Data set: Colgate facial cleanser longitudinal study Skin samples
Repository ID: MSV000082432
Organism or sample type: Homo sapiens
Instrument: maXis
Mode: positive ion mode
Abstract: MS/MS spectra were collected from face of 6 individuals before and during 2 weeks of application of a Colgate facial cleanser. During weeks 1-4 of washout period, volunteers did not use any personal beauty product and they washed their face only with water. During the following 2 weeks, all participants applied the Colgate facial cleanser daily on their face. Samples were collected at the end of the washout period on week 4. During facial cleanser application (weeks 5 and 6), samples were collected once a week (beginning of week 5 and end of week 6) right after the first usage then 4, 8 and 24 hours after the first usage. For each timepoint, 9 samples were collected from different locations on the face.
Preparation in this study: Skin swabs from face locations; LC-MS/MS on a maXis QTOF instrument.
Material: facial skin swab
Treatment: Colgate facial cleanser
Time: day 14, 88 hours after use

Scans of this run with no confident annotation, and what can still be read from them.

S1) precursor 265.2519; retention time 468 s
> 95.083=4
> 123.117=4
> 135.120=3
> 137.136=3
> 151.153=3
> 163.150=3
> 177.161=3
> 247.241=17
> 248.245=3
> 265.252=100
Composition C18H33O+; not identified further.

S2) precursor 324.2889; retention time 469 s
> 143.108=22
> 157.120=23
> 167.139=22
> 191.176=18
> 195.174=19 (C13H23O+ (C7H15NO lost))
> 209.186=19
> 247.244=42 (C18H31+ (C2H7NO2 lost))
> 265.252=100 (C18H33O+ (C2H5NO lost))
> 266.254=31
> 283.261=88 (C18H35O2+ (C2H3N lost))
Composition C20H38NO2+; not identified further. This scan alone may not settle the call. (p = 0.97)

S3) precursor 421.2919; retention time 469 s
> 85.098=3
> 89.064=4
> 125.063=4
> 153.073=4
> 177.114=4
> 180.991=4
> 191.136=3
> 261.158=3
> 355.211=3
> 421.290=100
Ion formula probably C23H42NaO5+. This ion alone may not settle the call.

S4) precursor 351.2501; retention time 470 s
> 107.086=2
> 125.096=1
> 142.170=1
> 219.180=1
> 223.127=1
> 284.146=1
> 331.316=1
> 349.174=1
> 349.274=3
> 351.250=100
Composition C19H36NaO4+; not identified further. This ion alone may not settle the call.

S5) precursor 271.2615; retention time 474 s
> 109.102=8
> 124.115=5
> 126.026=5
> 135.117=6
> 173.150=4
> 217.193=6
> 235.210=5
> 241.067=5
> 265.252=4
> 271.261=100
Composition C17H35O2+; not identified further. This scan alone may not settle the call.

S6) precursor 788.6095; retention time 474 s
> 177.115=24
> 184.074=16
> 223.090=19
> 293.196=15 (C14H29O6+)
> 421.289=16
> 422.341=14 (C29H44NO+)
> 485.251=14
> 705.515=16
> 727.551=61 (C38H79O12+ (C2H7NO lost))
> 788.609=100 (precursor)
Ion formula probably C40H86NO13+. This scan alone may not settle the call. (p = 0.73)

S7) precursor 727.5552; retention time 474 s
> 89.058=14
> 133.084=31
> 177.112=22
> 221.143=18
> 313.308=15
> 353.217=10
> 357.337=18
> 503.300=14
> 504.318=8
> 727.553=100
Ion formula probably C38H79O12+.

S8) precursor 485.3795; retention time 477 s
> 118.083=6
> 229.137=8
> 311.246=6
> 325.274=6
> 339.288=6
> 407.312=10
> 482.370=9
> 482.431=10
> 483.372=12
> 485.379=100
Composition C26H54NaO6+; not identified further. This ion alone may not settle the call.

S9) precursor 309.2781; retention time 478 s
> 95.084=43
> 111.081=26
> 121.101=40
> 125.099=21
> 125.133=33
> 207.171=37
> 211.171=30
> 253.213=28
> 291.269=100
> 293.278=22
Composition C20H37O2+; not identified further. Much of the strong signal is not assigned to this ion.

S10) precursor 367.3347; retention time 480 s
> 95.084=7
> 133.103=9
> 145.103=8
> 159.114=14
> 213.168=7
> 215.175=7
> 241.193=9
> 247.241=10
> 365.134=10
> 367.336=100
Composition C27H43+; not identified further.

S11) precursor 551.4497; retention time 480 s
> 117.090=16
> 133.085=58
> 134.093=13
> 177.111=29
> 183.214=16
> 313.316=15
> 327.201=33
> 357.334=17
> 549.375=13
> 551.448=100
C30H63O8+; most likely C30H62O8 as [M+H]+. No structure assigned.

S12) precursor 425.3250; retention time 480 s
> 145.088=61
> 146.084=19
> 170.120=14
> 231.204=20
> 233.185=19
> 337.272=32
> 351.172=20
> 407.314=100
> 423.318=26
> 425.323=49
Ion formula probably C25H45O5+.

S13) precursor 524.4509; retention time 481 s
> 177.112=16
> 225.255=5
> 283.172=14
> 313.304=8
> 441.338=5
> 442.349=5
> 463.405=5
> 507.425=100 (C28H59O7+ (NH3 lost))
> 508.429=23
> 524.452=77 (precursor)
C28H62NO7+; most likely C28H58O7 as [M+NH4]+. No structure assigned. This scan alone may not settle the call. (p = 0.93).
Ranked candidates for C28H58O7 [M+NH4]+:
- 0.47 CCCCCCCCCCCCCCCCOCCOCCOCCOCCOCCOCCO
- 0.53 other

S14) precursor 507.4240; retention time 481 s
> 89.059=18
> 133.085=44
> 177.110=46
> 225.260=8
> 283.174=57 (C12H27O7+)
> 284.189=9
> 311.300=9
> 313.305=25
> 357.341=16
> 507.421=100 (precursor)
C28H59O7+; most likely C28H58O7 as [M+H]+. No structure assigned. This scan alone may not settle the call. (p = 0.72).
Ranked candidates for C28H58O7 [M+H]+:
- 0.20 CCCCCCCCCCCCCCCCOCCOCCOCCOCCOCCOCCO
- 0.09 CCCCCCCCOCCOCCOCCOCCOCCOCCOCCCCCCCC
- 0.06 CCCCCCCCCCOCCOCCOCCOCCOCCOCCOCCCCCC
- 0.04 CCCCCCCCC(CO)OCCOCCOCCOCCOC(CO)CCCCCCCC
- 0.61 other

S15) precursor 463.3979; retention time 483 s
> 89.059=18
> 117.091=8 (C6H13O2+)
> 133.086=20
> 177.111=16
> 183.211=7 (C13H27+)
> 221.133=5
> 239.147=36 (C10H23O6+)
> 313.311=8 (C20H41O2+ (C6H14O4 lost))
> 358.337=6
> 463.396=100 (precursor)
[M+H]+ of C26H54O6; a weak lead is 2-[2-[2-[2-(2-hexadecoxyethoxy)ethoxy]ethoxy]ethoxy]ethanol, CCCCCCCCCCCCCCCCOCCOCCOCCOCCOCCO or something close to it. (p = 0.51).
Ranked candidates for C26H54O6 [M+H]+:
- 0.42 2-[2-[2-[2-(2-hexadecoxyethoxy)ethoxy]ethoxy]ethoxy]ethanol, CCCCCCCCCCCCCCCCOCCOCCOCCOCCOCCO
- 0.58 other

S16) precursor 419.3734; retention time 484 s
> 92.080=5
> 127.149=7 (C9H19+)
> 133.087=51
> 141.164=5 (C10H21+)
> 177.112=33
> 195.121=62 (C8H19O5+)
> 196.136=11
> 299.131=5
> 313.312=9 (C20H41O2+ (C4H10O3 lost))
> 419.373=100 (precursor)
[M+H]+ of C24H50O5; a weak lead is 2-[2-[2-(2-hexadecoxyethoxy)ethoxy]ethoxy]ethanol, CCCCCCCCCCCCCCCCOCCOCCOCCOCCO or something close to it. (p = 0.55).
Ranked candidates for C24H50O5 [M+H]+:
- 0.55 2-[2-[2-(2-hexadecoxyethoxy)ethoxy]ethoxy]ethanol, CCCCCCCCCCCCCCCCOCCOCCOCCOCCO
- 0.45 other

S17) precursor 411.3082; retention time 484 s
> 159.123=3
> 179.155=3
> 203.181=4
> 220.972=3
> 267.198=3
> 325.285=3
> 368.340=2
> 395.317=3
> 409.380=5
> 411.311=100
Ion formula probably C24H43O5+. This scan alone may not settle the call.

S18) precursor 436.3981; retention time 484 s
> 133.084=25
> 151.096=11 (C6H15O4+)
> 177.110=12
> 181.222=11
> 195.123=16 (C8H19O5+)
> 239.122=12
> 375.341=17
> 376.351=24
> 419.374=100 (C24H51O5+ (NH3 lost))
> 420.374=15
[M+NH4]+ of C24H50O5; a weak lead is 2-[2-[2-(2-hexadecoxyethoxy)ethoxy]ethoxy]ethanol, CCCCCCCCCCCCCCCCOCCOCCOCCOCCO or something close to it. (p = 0.54).
Ranked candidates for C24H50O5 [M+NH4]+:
- 0.54 2-[2-[2-(2-hexadecoxyethoxy)ethoxy]ethoxy]ethanol, CCCCCCCCCCCCCCCCOCCOCCOCCOCCO
- 0.04 1-[2-[2-[2-(2-octoxyethoxy)ethoxy]ethoxy]ethoxy]octane, CCCCCCCCOCCOCCOCCOCCOCCCCCCCC
- 0.42 other

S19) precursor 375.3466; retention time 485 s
> 89.062=34
> 107.069=16 (C4H11O3+)
> 133.093=24
> 141.152=11
> 151.097=100 (C6H15O4+)
> 175.968=9
> 189.049=14
> 225.257=11 (C16H33+ (C6H14O4 lost))
> 358.181=14
> 375.345=78 (precursor)
C22H47O4+; most likely C22H46O4 as [M+H]+. No structure assigned. This scan alone may not settle the call. (p = 0.75).
Ranked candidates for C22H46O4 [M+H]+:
- 0.38 2-[2-(2-hexadecoxyethoxy)ethoxy]ethanol, CCCCCCCCCCCCCCCCOCCOCCOCCO
- 0.62 other

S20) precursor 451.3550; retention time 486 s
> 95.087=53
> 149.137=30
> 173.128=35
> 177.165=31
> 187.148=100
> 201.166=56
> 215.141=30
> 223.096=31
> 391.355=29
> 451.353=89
Ion formula probably C31H47O2+.

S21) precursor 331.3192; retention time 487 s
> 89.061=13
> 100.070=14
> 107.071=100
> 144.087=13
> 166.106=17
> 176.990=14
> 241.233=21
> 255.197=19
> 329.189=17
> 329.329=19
Composition C20H43O3+; not identified further. This scan alone may not settle the call. Much of the strong signal is not assigned to this ion.

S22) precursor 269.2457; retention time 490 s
> 109.108=10
> 125.132=10 (C9H17+ (C8H16O2 lost))
> 153.124=13
> 177.165=12
> 219.211=46 (C16H27+ (CH6O2 lost))
> 228.241=13
> 237.222=100 (C16H29O+ (CH4O lost))
> 238.225=18
> 263.063=15
> 269.247=95 (precursor)
C17H33O2+; most likely C17H32O2 as [M+H]+. No structure assigned. (p = 0.83)

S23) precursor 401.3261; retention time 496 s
> 95.085=7 (C7H11+)
> 109.101=11 (C8H13+)
> 145.085=42 (C7H13O3+)
> 239.233=12
> 254.248=10
> 313.270=76
> 314.277=23
> 383.317=100 (C23H43O4+ (H2O lost))
> 384.317=29
> 399.325=9
C23H45O5+; most likely C23H44O5 as [M+H]+. No structure assigned. Likely class: Glycerolipids. This scan alone may not settle the call. (p = 0.84)

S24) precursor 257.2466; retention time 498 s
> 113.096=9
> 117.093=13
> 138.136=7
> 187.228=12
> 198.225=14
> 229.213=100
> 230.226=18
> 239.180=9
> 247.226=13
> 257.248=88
Composition C16H33O2+; not identified further. This scan alone may not settle the call. Much of the strong signal is not assigned to this ion.

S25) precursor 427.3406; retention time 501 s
> 121.103=6
> 145.084=68 (C7H13O3+)
> 265.256=10
> 324.326=6
> 339.288=97 (C21H39O3+ (C4H8O2 lost))
> 340.292=28
> 409.330=100 (C25H45O4+ (H2O lost))
> 410.330=28
> 425.321=18
> 427.342=32 (precursor)
C25H47O5+; most likely C25H46O5 as [M+H]+. No structure assigned. This scan alone may not settle the call. (p = 0.80)

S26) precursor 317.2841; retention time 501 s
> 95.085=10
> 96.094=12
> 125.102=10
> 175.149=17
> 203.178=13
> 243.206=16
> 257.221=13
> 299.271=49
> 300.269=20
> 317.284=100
Ion formula probably C22H37O+.

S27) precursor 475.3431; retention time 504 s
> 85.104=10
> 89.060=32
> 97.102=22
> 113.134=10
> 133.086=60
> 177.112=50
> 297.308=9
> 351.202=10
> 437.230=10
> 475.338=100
Low-mass fragments fit 97.102 C7H13+, 89.060 C4H9O2+. Commonly read as 89.060 (polyethylene glycol unit), though other structures fit.

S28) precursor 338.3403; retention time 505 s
> 97.103=3
> 100.079=3
> 121.099=3
> 135.116=3 (C10H15+)
> 142.120=3
> 163.146=6
> 303.302=7 (C22H39+ (H2O + NH3 lost))
> 321.313=15 (C22H41O+ (NH3 lost))
> 322.317=3
> 338.340=100 (precursor)
Probably FA 22:1 amide, C22H43NO, as [M+H]+. (p = 0.75)

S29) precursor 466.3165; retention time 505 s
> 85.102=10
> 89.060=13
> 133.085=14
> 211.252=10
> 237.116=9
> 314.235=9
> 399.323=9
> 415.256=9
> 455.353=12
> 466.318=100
Ion formula probably C26H44NO6+. This spectrum alone may not be enough to confirm it.

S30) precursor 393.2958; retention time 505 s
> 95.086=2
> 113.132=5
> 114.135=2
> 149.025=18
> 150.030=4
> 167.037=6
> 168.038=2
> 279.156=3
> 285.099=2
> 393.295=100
Low-mass fragments fit 113.132 C8H17+, 95.086 C7H11+.
